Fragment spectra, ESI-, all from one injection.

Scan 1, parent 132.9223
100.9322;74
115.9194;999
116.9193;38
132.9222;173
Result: Likely inorganic or metal-containing ion. This scan alone may not settle the call. RT 29.9 min. CE 21.5.

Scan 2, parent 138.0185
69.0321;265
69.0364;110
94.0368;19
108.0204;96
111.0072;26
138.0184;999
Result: Likely inorganic or metal-containing ion. This scan alone may not settle the call. RT 29.9 min. CE 21.5.

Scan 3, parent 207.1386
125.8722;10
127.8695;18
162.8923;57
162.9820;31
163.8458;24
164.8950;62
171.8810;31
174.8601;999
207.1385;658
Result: Likely inorganic or metal-containing ion. The spectrum may be mixed. RT 29.9 min. CE 21.5.

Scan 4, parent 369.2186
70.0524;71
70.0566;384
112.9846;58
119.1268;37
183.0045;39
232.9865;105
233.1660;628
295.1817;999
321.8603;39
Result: Best ion formula, uncertain: C22H29N2O3-. This scan alone may not settle the call. RT 29.9 min. CE 21.5.
Assigned peaks: m/z 295.1817 C19H23N2O- (loss of C3H6O2); m/z 233.1660 C14H21N2O-

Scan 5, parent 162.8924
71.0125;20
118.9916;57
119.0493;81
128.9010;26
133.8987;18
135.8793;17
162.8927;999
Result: Likely inorganic or metal-containing ion. This scan alone may not settle the call. The spectrum may be mixed. RT 30.0 min. CE 21.5.

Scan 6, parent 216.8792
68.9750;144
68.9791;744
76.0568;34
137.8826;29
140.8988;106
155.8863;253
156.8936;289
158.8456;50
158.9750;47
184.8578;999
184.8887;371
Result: Likely inorganic or metal-containing ion. The spectrum may be mixed. RT 29.9 min. CE 21.5.

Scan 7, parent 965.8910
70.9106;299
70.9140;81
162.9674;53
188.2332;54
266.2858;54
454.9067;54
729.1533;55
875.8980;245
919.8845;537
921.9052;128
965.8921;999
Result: Best ion formula, uncertain: C64H117O5-. RT 29.8 min. CE 21.5.

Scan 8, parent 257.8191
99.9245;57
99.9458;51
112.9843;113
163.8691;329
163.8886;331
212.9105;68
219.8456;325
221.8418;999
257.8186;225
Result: Likely inorganic or metal-containing ion. The spectrum may be mixed. RT 30.0 min. CE 21.5.

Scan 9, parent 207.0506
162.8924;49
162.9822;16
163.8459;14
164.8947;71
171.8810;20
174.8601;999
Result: Likely inorganic or metal-containing ion. The spectrum may be mixed. RT 29.8 min. CE 21.5.

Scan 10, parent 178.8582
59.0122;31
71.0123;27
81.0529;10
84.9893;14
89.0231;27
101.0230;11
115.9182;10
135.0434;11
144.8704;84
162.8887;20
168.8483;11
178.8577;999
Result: Likely inorganic or metal-containing ion. This scan alone may not settle the call. RT 29.8 min. CE 21.5.

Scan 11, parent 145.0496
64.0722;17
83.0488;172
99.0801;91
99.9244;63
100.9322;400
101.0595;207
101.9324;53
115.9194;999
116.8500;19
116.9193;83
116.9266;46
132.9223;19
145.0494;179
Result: Likely inorganic or metal-containing ion. The spectrum may be mixed. RT 30.0 min. CE 21.5.

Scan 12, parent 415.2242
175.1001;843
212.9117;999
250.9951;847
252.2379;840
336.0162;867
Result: Best ion formula, uncertain: C23H31N2O5-. Some main peaks are unassigned, so the spectrum may be mixed. RT 29.9 min. CE 21.5.

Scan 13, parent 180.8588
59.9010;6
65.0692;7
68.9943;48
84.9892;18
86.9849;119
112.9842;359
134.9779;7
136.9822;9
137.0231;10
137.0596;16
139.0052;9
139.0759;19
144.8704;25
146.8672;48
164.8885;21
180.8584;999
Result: Likely inorganic or metal-containing ion. The spectrum may be mixed. RT 29.9 min. CE 21.5.

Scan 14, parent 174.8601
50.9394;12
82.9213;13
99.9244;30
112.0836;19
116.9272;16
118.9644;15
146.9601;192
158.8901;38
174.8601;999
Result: Likely inorganic or metal-containing ion. RT 29.9 min. CE 21.5.

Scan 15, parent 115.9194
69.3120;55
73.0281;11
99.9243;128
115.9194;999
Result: Likely inorganic or metal-containing ion. This scan alone may not settle the call. RT 29.9 min. CE 21.5.

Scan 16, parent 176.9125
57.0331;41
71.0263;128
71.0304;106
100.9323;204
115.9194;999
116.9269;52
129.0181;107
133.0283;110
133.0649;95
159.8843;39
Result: Likely inorganic or metal-containing ion. This scan alone may not settle the call. The spectrum may be mixed. RT 29.9 min. CE 21.5.

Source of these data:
Organism or sample type: Solanum lycopersicum
Instrument: Thermo Q Exactive Plus Orbitrap
Study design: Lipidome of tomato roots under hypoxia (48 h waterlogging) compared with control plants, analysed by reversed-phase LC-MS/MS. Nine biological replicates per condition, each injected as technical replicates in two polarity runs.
Material: roots
Method: C30 reversed phase, negative mode
Treatment: hypoxia (48 h waterlogging)
Strain: Moneymaker
Extract: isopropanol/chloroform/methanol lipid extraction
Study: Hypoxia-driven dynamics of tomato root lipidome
